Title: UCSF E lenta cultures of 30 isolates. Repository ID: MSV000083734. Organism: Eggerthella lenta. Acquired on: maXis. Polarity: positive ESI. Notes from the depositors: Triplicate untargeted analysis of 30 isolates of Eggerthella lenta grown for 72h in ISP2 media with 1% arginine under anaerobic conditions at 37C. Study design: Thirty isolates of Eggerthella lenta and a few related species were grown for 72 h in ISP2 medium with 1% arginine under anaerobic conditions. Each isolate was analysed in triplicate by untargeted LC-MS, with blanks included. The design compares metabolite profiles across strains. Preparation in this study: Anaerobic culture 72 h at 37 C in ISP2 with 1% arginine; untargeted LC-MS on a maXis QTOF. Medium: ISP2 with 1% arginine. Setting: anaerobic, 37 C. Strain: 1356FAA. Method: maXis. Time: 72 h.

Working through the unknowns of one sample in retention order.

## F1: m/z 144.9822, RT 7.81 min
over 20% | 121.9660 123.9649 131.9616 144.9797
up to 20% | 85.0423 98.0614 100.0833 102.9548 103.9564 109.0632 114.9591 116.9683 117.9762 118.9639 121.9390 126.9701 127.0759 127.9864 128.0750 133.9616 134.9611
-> Reads as inorganic or metal-containing ion.

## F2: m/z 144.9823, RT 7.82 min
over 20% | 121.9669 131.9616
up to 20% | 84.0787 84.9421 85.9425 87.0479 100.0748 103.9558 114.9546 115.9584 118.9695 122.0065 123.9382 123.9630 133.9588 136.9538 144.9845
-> Reads as inorganic or metal-containing ion.

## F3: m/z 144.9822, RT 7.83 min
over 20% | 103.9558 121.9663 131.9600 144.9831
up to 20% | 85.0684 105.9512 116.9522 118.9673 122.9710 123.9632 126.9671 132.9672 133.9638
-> Reads as inorganic or metal-containing ion.

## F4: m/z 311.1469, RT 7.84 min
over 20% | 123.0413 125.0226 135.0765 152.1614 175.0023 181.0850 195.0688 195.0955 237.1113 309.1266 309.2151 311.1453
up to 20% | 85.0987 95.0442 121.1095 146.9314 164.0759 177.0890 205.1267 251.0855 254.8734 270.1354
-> Tentative composition C14H24NaO6+. A better scan would help confirm this.

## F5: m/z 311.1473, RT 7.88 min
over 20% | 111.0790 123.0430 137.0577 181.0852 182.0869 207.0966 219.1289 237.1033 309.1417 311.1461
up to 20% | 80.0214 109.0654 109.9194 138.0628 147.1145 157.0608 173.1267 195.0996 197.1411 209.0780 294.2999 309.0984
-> Tentative composition C14H24NaO6+. A better scan would help confirm this.

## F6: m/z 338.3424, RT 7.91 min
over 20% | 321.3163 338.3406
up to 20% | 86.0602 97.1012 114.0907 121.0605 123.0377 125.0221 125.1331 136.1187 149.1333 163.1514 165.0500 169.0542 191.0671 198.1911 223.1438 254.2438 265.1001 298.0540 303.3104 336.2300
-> Composition C22H44NO+; not identified further.

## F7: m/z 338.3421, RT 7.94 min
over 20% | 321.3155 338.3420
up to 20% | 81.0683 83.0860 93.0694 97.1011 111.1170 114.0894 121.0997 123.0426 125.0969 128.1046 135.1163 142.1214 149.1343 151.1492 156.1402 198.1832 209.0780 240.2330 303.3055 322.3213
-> A weak lead: FA 22:1 amide, C22H43NO, [M+H]+.

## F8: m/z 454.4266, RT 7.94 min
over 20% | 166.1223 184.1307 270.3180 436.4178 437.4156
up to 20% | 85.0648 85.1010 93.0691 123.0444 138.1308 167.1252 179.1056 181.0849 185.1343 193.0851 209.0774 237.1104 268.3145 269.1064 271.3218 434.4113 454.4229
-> Composition C28H56NO3+; not identified further. A better scan would help confirm this.
Peak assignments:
  85.0648 C5H9O+
  85.1010 C6H13+
  93.0691 C7H9+
  123.0444 C7H7O2+
  166.1223 C10H16NO+
  436.4178 C28H54NO2+
  454.4229 precursor

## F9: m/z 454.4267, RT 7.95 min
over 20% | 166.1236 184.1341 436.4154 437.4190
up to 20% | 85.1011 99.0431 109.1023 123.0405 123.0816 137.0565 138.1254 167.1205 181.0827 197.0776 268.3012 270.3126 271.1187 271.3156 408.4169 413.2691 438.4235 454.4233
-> Composition C28H56NO3+; not identified further. A better scan would help confirm this.
Peak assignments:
  85.1011 C6H13+
  109.1023 C8H13+
  166.1236 C10H16NO+
  184.1341 C10H18NO2+
  436.4154 C28H54NO2+
  454.4233 precursor

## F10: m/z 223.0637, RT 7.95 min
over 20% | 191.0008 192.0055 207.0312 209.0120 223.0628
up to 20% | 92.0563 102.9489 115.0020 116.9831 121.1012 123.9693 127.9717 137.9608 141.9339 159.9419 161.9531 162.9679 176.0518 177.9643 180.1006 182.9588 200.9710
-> No annotation.

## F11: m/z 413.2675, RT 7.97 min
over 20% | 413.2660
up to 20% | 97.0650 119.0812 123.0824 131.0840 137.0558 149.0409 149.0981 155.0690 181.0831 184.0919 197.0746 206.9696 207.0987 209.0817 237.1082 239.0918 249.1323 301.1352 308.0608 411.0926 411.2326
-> Tentative composition C24H38NaO4+.

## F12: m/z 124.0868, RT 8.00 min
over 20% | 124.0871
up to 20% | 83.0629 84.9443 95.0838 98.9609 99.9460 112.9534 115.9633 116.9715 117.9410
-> Tentative composition C6H10N3+. A better scan would help confirm this.

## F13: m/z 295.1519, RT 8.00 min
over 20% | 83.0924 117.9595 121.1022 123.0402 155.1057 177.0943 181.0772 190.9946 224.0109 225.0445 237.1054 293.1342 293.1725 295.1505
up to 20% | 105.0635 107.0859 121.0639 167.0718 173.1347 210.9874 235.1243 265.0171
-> Tentative composition C12H19N6O3+. The call may need more than this one scan.

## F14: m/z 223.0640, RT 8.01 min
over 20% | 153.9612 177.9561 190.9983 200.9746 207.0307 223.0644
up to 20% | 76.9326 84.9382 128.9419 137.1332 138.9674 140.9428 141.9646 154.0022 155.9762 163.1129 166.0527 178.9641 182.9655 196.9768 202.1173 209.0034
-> No confident match or formula.

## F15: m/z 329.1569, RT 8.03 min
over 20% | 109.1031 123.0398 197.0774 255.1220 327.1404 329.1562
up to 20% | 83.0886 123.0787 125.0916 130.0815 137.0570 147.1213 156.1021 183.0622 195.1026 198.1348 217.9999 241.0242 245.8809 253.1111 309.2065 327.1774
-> No confident match or formula.
